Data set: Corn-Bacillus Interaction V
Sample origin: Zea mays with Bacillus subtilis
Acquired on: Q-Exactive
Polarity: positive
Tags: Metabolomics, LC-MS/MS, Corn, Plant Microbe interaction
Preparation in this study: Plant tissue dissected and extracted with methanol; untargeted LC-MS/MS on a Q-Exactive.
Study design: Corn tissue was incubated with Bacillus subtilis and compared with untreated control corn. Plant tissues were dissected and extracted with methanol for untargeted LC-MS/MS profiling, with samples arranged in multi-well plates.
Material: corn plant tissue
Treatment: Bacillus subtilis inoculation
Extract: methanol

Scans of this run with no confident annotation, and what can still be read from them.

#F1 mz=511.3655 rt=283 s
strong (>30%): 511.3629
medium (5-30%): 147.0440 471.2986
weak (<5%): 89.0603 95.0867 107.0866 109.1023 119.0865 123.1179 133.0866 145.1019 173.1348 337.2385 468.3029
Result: Fragments with one fitting formula: 145.1019 C11H13+, 133.0866 C6H13O3+, 119.0865 C9H11+, 107.0866 C8H11+, 89.0603 C4H9O2+. Commonly read as 133.0866 (polyethylene glycol unit), 89.0603 (polyethylene glycol unit), though other structures fit.

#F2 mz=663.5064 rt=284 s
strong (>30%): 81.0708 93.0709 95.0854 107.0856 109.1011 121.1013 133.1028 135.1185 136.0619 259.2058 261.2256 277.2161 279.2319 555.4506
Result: Fragments with one fitting formula: 121.1013 C9H13+, 109.1011 C8H13+, 107.0856 C8H11+, 95.0854 C7H11+, 93.0709 C7H9+, 81.0708 C6H9+.

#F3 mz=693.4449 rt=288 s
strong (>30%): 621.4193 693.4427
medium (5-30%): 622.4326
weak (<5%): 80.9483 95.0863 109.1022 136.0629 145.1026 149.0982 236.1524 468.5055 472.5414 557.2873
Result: Best ion formula, uncertain: C33H66NaO13+. Another ion of the same compound would help confirm this.
Assigned peaks: 693.4427 C33H66NaO13+ (precursor) | 95.0863 C7H11+
